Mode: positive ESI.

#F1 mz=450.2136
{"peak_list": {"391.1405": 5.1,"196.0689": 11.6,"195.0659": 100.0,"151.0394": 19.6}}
Ion C23H32NO8+, likely [M]+ of C23H32NO8; structure open. Likely class: Benzene and substituted derivatives. Estimated probability 0.85. tR 105 s.
Fragment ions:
- 151.0394 = C8H7O3+
- 195.0659 = C10H11O4+
- 391.1405 = C20H23O8+ (loss of C3H9N)
Structure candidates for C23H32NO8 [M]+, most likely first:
- COc1cc(C(O)C(CO)Oc2ccc(C(=O)OCC[N+](C)(C)C)cc2OC)ccc1O (in silico): 20%
- other: 80%

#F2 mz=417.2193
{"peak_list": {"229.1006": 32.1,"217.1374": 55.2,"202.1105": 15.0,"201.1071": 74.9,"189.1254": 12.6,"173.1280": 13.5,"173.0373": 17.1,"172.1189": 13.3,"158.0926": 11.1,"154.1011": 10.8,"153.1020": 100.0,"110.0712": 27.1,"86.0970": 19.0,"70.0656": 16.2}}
Ion C18H33N4O5S+, likely [M+H]+ of C18H32N4O5S; structure open. A better scan would help confirm this. Estimated probability 0.77. tR 106 s.
Fragment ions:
- 70.0656 = C4H8N+
- 86.0970 = C5H12N+
- 110.0712 = C5H8N3+
- 153.1020 = C8H13N2O+
- 158.0926 = C6H12N3O2+
- 173.1280 = C8H17N2O2+
- 201.1071 = C9H17N2OS+
- 217.1374 = C10H21N2OS+

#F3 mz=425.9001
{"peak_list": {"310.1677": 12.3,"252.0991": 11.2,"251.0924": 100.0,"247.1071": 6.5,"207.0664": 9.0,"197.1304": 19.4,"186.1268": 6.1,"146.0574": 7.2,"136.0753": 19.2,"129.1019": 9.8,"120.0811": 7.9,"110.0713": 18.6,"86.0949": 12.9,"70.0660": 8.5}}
Fragments with one fitting formula: 86.0949 C5H12N+, 70.0660 C4H8N+. No formula scored well. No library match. tR 106 s.

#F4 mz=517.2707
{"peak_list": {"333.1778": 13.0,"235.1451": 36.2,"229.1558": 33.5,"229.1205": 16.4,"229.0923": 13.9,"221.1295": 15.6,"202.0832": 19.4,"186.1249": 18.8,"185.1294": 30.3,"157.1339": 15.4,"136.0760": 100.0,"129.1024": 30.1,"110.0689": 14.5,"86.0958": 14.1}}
Fragments with one fitting formula: 86.0958 C5H12N+. No formula scored well. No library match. tR 107 s.

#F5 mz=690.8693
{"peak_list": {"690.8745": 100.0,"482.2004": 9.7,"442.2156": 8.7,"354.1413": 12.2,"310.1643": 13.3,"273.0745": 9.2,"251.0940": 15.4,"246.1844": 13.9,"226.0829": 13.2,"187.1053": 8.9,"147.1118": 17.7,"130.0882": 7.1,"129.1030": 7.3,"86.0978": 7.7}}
Fragments with one fitting formula: 86.0978 C5H12N+. No formula scored well. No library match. tR 114 s.

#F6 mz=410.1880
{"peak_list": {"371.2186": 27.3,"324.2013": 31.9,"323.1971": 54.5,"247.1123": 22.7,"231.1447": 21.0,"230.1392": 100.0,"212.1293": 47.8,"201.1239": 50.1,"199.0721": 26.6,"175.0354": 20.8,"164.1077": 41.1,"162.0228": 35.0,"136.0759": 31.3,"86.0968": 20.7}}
Fragments with one fitting formula: 86.0968 C5H12N+. No formula scored well. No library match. tR 115 s.

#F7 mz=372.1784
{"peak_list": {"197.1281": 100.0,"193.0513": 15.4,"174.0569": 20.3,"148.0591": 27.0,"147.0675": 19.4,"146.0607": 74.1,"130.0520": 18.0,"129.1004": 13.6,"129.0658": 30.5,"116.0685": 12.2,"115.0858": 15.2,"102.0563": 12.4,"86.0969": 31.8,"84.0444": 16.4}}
Fragments with one fitting formula: 116.0685 C5H10NO2+, 115.0858 C5H11N2O+, 102.0563 C4H8NO2+, 86.0969 C5H12N+. No formula scored well. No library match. tR 118 s.

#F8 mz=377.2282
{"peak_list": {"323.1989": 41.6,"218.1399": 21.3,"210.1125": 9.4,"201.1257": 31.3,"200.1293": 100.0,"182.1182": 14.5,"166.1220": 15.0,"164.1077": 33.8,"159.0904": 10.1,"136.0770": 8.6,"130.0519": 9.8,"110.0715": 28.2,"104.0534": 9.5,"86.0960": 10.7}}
Ion C17H33N2O7+, likely [M+H]+ of C17H32N2O7; structure open. Estimated probability 0.79. tR 119 s.
Fragment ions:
- 86.0960 = C5H12N+
- 136.0770 = C8H10NO+
- 159.0904 = C10H11N2+
- 164.1077 = C10H14NO+
- 166.1220 = C10H16NO+
- 182.1182 = C10H16NO2+
- 200.1293 = C10H18NO3+
- 201.1257 = C14H17O+
- 218.1399 = C10H20NO4+
- 323.1989 = C17H27N2O4+ (loss of 3 H2O)

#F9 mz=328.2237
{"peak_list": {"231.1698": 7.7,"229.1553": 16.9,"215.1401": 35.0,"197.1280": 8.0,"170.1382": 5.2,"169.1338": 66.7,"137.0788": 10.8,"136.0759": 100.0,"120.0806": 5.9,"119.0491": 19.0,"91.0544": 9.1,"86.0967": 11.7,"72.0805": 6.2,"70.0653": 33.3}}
[M+H]+ of C16H29N3O4; a weak lead is Ile-Pro-Val, CCC(C)C(N)C(=O)N1CCCC1C(=O)NC(C(=O)O)C(C)C or something close to it. Estimated probability 0.52. tR 123 s.
Fragment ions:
- 70.0653 = C4H8N+
- 72.0805 = C4H10N+
- 86.0967 = C5H12N+
- 91.0544 = C7H7+
- 119.0491 = C8H7O+
- 120.0806 = C8H10N+
- 136.0759 = C8H10NO+
- 169.1338 = C9H17N2O+
- 197.1280 = C10H17N2O2+
- 229.1553 = C11H21N2O3+ (loss of C5H9NO)
- 231.1698 = C11H23N2O3+ (loss of C5H7NO)

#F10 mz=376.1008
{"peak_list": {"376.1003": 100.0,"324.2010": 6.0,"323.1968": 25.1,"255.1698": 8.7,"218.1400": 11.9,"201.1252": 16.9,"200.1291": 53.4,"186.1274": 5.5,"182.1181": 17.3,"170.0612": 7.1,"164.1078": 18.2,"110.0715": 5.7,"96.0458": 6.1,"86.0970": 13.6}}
Fragments with one fitting formula: 96.0458 C5H6NO+, 86.0970 C5H12N+. No formula scored well. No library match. tR 123 s.

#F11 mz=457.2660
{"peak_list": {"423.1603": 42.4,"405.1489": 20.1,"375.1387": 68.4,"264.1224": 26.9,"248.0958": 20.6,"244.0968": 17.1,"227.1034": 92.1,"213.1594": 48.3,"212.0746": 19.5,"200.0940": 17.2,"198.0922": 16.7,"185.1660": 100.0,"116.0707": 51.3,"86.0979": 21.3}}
Fragments with one fitting formula: 116.0707 C5H10NO2+, 86.0979 C5H12N+. No formula scored well. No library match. tR 130 s.

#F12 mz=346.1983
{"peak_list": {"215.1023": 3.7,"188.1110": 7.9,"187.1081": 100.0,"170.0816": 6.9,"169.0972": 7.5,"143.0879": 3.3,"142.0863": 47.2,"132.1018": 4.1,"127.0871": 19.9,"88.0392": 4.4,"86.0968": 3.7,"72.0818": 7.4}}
[M+H]+ of C15H27N3O6; a weak lead is Asp-Val-Leu, CC(C)CC(NC(=O)C(NC(=O)C(N)CC(=O)O)C(C)C)C(=O)O or something close to it. Likely class: Polypeptides. Estimated probability 0.51. tR 132 s.
Fragment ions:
- 72.0818 = C4H10N+
- 88.0392 = C3H6NO2+
- 127.0871 = C6H11N2O+
- 132.1018 = C6H14NO2+
- 142.0863 = C7H12NO2+
- 169.0972 = C8H13N2O2+
- 170.0816 = C8H12NO3+
- 187.1081 = C8H15N2O3+
Structure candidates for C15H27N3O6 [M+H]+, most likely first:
- Asp-Val-Leu, CC(C)CC(NC(=O)C(NC(=O)C(N)CC(=O)O)C(C)C)C(=O)O: 9%
- Asp-Val-Ile, CCC(C)C(NC(=O)C(NC(=O)C(N)CC(=O)O)C(C)C)C(=O)O: 8%
- other: 83%

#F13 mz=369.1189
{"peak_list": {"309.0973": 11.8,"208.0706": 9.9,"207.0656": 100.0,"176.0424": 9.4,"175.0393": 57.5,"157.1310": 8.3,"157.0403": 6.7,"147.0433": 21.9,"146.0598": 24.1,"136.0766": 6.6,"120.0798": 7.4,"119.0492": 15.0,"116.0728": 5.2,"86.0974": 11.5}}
Precursor loses C2H4O2 to 309.0973, C6H10O5 to 207.0656. Fragments with one fitting formula: 86.0974 C5H12N+. Formula candidates: C18H17N4O5+ (score 0.17, explains 93%). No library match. tR 134 s.

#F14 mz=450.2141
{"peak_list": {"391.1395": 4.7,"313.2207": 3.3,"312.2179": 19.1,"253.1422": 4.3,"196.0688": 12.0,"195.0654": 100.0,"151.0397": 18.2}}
Ion C23H32NO8+, likely [M]+ of C23H32NO8; structure open. Likely class: Benzene and substituted derivatives. Estimated probability 0.83. tR 136 s.
Fragment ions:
- 151.0397 = C8H7O3+
- 195.0654 = C10H11O4+
- 253.1422 = C14H21O4+
- 391.1395 = C20H23O8+ (loss of C3H9N)
Structure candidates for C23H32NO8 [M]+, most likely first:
- COc1cc(C(O)C(CO)Oc2ccc(C(=O)OCC[N+](C)(C)C)cc2OC)ccc1O (in silico): 20%
- other: 80%

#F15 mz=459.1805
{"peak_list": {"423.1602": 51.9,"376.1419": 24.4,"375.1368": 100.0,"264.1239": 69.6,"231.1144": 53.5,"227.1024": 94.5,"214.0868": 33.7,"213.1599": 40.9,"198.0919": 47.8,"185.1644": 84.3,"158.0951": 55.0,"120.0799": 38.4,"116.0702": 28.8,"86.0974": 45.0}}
Precursor loses 2 H2O to 423.1602. Fragments with one fitting formula: 116.0702 C5H10NO2+, 86.0974 C5H12N+. No formula scored well. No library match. tR 141 s.

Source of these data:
Source given for the study: food metagenome
Instrument: maXis
Preparation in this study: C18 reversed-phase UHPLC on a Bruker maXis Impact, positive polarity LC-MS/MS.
Run details: setting: food; material: dijon mustard; method: maXis Impact C18 RP-UHPLC positive mode
Dataset: GFOP CMI workshop test data
MassIVE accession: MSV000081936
